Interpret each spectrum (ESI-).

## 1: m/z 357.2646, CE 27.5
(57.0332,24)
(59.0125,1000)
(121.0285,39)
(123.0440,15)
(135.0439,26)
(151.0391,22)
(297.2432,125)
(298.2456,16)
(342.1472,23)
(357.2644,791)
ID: Ion formula probably C20H37O5-. This spectrum alone may not be enough to confirm it.

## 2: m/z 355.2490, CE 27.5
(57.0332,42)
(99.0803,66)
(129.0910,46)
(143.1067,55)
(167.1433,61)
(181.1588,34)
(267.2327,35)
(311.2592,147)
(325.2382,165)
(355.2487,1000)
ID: Losses from the precursor: CH2O to 325.2382, CO2 to 311.2592.

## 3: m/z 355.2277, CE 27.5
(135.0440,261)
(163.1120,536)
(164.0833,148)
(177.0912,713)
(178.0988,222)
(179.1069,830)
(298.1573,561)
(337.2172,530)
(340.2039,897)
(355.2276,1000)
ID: Losses from the precursor: H2O to 337.2172.

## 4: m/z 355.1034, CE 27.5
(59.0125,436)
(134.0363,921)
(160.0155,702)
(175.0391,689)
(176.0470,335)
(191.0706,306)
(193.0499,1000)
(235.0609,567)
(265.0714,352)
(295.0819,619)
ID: Ion formula probably C16H19O9-. This spectrum alone may not be enough to confirm it.

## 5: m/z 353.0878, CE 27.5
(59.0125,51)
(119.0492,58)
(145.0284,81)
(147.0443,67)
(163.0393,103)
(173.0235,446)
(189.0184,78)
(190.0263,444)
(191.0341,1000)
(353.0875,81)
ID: Ion C16H17O9-, likely [M-H]- of C16H18O9; structure open.

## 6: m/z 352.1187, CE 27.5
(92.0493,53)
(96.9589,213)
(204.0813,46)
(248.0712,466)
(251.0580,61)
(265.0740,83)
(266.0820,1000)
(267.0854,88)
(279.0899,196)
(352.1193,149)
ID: Ion C20H18NO5-, likely [M-H]- of C20H19NO5; structure open. Estimated probability 0.77.
Assigned peaks: 204.0813 C15H10N-; 248.0712 C16H10NO2-; 266.0820 C16H12NO3- (loss of C4H6O2); 279.0899 C17H13NO3-•; 352.1193 C20H18NO5- precursor

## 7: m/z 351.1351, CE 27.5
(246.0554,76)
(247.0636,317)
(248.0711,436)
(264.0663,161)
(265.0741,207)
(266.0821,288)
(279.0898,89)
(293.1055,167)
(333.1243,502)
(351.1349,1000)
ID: Ion C20H19N2O4-, likely [M-H]- of C20H20N2O4; structure open. Estimated probability 0.80.
Assigned peaks: 247.0636 C16H9NO2-•; 248.0711 C16H10NO2-; 264.0663 C16H10NO3- (loss of C4H9NO); 265.0741 C16H11NO3-•; 266.0821 C16H12NO3- (loss of C4H7NO); 279.0898 C17H13NO3-•; 293.1055 C18H15NO3-•; 333.1243 C20H17N2O3- (loss of H2O); 351.1349 C20H19N2O4- precursor

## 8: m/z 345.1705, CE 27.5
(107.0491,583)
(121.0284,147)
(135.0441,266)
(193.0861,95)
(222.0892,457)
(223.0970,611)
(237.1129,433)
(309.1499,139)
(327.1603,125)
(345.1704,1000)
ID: Ion C20H25O5-, likely [M-H]- of C20H26O5; structure open. Estimated probability 0.81.
Assigned peaks: 222.0892 C12H14O4-•; 223.0970 C12H15O4-; 237.1129 C13H17O4-; 309.1499 C20H21O3- (loss of 2 H2O); 327.1603 C20H23O4- (loss of H2O); 345.1704 C20H25O5- precursor

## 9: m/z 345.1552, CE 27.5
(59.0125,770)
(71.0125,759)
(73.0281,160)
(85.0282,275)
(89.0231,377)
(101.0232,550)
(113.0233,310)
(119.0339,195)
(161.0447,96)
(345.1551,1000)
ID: Ion formula probably C16H25O8-. This spectrum alone may not be enough to confirm it.

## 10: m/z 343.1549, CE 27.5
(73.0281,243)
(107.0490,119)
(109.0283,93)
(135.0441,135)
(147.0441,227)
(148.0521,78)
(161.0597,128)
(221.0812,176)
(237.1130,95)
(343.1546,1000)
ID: Ion C20H23O5-, likely [M-H]- of C20H24O5; structure open.

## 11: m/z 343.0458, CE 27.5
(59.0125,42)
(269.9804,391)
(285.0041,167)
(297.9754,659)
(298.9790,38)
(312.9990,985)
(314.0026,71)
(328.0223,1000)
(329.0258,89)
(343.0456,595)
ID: Tentatively COc1cc2c(=O)oc3c(OC)c(O)cc4c(=O)oc(c1OC)c2c34 (C17H12O8, [M-H]-). Class: Tannins. Estimated probability 0.60.
Possible structures for C17H12O8 [M-H]- (probability): COc1cc2c(=O)oc3c(OC)c(O)cc4c(=O)oc(c1OC)c2c34, p=0.60; COc1cc2oc(=O)c3c(OC)c(O)cc4oc(=O)c(c1OC)c2c43, p=0.06; COc1c(OC)c2oc(=O)c3cc(O)c(O)c4oc(=O)c(c1C)c2c43, p=0.05; COc1cc2c(=O)oc3c(OC)c(OC)cc4c(=O)oc(c1O)c2c34, p=0.03; none of these, p=0.26

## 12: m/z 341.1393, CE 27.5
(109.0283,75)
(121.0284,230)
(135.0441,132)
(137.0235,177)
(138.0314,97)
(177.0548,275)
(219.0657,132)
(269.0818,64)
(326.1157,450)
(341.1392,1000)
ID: Ion C20H21O5-, likely [M-H]- of C20H22O5; structure open.

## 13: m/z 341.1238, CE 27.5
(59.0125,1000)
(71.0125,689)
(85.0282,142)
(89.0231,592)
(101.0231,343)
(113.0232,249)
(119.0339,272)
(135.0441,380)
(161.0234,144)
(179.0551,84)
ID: Ion formula probably C16H21O8-. This spectrum alone may not be enough to confirm it.

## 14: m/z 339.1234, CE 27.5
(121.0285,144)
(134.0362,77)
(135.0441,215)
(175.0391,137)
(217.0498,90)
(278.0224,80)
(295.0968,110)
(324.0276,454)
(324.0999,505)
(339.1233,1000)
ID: Ion C20H19O5-, likely [M-H]- of C20H20O5; structure open.

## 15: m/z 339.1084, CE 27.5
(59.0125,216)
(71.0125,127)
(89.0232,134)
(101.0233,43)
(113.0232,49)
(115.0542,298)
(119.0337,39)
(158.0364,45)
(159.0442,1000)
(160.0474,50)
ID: Ion formula probably C16H19O8-. This spectrum alone may not be enough to confirm it.

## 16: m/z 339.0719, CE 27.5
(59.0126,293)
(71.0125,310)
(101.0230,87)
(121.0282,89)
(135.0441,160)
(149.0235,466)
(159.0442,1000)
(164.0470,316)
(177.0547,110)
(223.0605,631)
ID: The ion is C15H15O9-.

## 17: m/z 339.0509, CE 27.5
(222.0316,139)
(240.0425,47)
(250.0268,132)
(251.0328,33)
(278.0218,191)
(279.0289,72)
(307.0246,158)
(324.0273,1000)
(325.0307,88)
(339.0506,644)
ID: Ion formula probably C18H11O7-. Estimated probability 0.75.
Possible structures for C18H12O7 [M-H]- (probability): COc1ccc(O)c2c(=O)c3c(O)cc4c(c3oc12)C1C=COC1O4, p=0.13; COC12C=COC1Oc1cc3oc4cccc(O)c4c(=O)c3c(O)c12, p=0.04; none of these, p=0.83

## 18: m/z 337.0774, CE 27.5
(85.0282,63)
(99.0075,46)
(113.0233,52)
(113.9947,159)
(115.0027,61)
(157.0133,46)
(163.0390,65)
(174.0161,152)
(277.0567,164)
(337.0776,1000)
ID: Losses from the precursor: C2H4O2 to 277.0567, C6H12O6 to 157.0133.

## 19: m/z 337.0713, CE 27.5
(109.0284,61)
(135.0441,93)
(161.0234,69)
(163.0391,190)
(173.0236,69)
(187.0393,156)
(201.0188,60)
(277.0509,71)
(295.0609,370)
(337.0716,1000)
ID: Ion formula probably C19H13O6-. Estimated probability 0.55.
Assigned peaks: 187.0393 C11H7O3-; 277.0509 C17H9O4- (loss of C2H4O2); 295.0609 C17H11O5- (loss of C2H2O); 337.0716 C19H13O6- precursor

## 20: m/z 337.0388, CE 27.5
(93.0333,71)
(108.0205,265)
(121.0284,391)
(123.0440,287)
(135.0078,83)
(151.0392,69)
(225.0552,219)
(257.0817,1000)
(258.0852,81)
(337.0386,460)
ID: Ion C15H13O7S-, likely [M-H]- of C15H14O7S; structure open. Estimated probability 0.80.
Assigned peaks: 151.0392 C8H7O3-; 225.0552 C14H9O3-; 257.0817 C15H13O4- (loss of SO3); 337.0386 C15H13O7S- precursor

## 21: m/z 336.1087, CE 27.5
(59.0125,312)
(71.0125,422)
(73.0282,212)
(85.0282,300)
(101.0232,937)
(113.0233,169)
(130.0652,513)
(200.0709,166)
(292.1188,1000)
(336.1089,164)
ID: [M-H]- of C16H19NO7; a weak lead is N-glucopyranosyl indole-3-acetic acid, O=C(O)Cc1cn(C2OC(CO)C(O)C(O)C2O)c2ccccc12 or something close to it.

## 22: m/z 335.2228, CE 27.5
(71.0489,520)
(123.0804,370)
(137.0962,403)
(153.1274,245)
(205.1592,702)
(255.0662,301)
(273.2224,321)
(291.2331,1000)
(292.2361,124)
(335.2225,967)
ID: Ion C20H31O4-, likely [M-H]- of C20H32O4; structure open. Estimated probability 0.83.
Assigned peaks: 205.1592 C14H21O-; 273.2224 C19H29O- (loss of CH2O3); 291.2331 C19H31O2- (loss of CO2); 335.2225 C20H31O4- precursor
Possible structures for C20H32O4 [M-H]- (probability): CC1CCC2(C)C(CCCC2(C)O)C1(C)CCC1=CC(=O)OC1O, p=0.10; none of these, p=0.90

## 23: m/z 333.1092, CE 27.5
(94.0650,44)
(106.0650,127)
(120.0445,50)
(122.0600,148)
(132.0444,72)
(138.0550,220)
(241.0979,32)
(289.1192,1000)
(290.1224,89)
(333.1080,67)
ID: Losses from the precursor: CO2 to 289.1192. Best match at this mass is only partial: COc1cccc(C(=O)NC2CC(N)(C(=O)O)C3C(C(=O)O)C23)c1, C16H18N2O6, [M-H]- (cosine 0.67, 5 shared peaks).

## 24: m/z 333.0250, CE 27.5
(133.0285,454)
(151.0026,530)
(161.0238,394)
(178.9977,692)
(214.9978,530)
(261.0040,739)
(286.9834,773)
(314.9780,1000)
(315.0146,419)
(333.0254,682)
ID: Losses from the precursor: H2O to 315.0146, C2H6O to 286.9834.

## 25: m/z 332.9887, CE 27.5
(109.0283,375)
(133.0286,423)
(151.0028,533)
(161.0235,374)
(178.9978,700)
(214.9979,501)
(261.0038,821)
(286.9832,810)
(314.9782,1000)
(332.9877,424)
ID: Ion formula probably C14H5O10-.

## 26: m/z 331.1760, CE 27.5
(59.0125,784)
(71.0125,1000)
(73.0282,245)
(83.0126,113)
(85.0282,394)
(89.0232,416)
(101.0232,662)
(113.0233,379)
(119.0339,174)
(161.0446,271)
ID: Ion formula probably C16H27O7-. This spectrum alone may not be enough to confirm it.

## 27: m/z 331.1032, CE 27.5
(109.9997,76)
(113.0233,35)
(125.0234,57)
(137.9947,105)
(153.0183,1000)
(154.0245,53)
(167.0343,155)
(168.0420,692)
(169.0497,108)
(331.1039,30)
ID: Losses from the precursor: C6H10O5 to 169.0497. Fragments with one fitting formula: 168.0420 C6H6N3O3-.

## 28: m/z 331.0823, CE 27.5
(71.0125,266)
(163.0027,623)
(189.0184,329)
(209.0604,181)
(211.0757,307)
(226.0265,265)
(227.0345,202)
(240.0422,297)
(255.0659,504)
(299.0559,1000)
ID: Ion C17H15O7-, likely [M-H]- of C17H16O7; structure open. Estimated probability 0.81.
Assigned peaks: 209.0604 C14H9O2-; 227.0345 C13H7O4-; 240.0422 C14H8O4-•; 255.0659 C15H11O4- (loss of C2H4O3); 299.0559 C16H11O6- (loss of CH4O)

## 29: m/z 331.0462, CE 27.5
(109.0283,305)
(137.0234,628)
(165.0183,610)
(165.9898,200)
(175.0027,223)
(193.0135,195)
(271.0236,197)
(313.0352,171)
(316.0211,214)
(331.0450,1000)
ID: The ion is C16H11O8-.

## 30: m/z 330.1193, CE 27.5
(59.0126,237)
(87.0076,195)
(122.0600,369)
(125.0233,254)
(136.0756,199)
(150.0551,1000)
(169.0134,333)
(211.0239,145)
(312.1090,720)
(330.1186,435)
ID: Losses from the precursor: H2O to 312.1090, C6H12O6 to 150.0551.

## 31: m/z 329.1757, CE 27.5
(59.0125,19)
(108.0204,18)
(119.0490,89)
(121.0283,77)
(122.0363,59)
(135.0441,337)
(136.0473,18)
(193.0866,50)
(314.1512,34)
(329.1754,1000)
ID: The ion is C20H25O4-.

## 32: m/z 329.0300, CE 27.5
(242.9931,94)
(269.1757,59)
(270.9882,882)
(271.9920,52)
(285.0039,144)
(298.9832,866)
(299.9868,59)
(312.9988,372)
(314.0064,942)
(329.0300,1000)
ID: [M-H]- of C16H10O8; a weak lead is 3,4'-Di-O-methylellagic acid, COc1cc2c(=O)oc3c(OC)c(O)cc4c(=O)oc(c1O)c2c34 or something close to it. Estimated probability 0.52.
Possible structures for C16H10O8 [M-H]- (probability): COc1c(O)cc2c(=O)oc3c(OC)c(O)cc4c(=O)oc1c2c34, p=0.08; 3,4'-Di-O-methylellagic acid, COc1cc2c(=O)oc3c(OC)c(O)cc4c(=O)oc(c1O)c2c34, p=0.07; 2,3-Di-O-methylellagic acid, COc1cc2c(=O)oc3c(O)c(O)cc4c(=O)oc(c1OC)c2c34, p=0.06; 4,4'-Di-O-methylellagic acid, COc1cc2c(=O)oc3c(O)c(OC)cc4c(=O)oc(c1O)c2c34, p=0.03; none of these, p=0.76

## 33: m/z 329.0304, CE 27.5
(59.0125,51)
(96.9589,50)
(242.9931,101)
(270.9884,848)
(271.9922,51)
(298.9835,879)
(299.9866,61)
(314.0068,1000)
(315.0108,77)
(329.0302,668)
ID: [M-H]- of C16H10O8; a weak lead is 3,4'-Di-O-methylellagic acid, COc1cc2c(=O)oc3c(OC)c(O)cc4c(=O)oc(c1O)c2c34 or something close to it. Estimated probability 0.52.
Possible structures for C16H10O8 [M-H]- (probability): COc1c(O)cc2c(=O)oc3c(OC)c(O)cc4c(=O)oc1c2c34, p=0.08; 3,4'-Di-O-methylellagic acid, COc1cc2c(=O)oc3c(OC)c(O)cc4c(=O)oc(c1O)c2c34, p=0.07; 2,3-Di-O-methylellagic acid, COc1cc2c(=O)oc3c(O)c(O)cc4c(=O)oc(c1OC)c2c34, p=0.06; 4,4'-Di-O-methylellagic acid, COc1cc2c(=O)oc3c(O)c(OC)cc4c(=O)oc(c1O)c2c34, p=0.03; none of these, p=0.76

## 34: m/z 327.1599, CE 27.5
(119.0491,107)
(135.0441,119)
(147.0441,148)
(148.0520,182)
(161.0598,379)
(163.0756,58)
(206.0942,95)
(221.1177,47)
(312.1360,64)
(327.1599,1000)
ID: Ion C20H23O4-, likely [M-H]- of C20H24O4; structure open.

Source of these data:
Organism listed for the study: Carya illinoinensis
Instrument: Q Exactive
Title: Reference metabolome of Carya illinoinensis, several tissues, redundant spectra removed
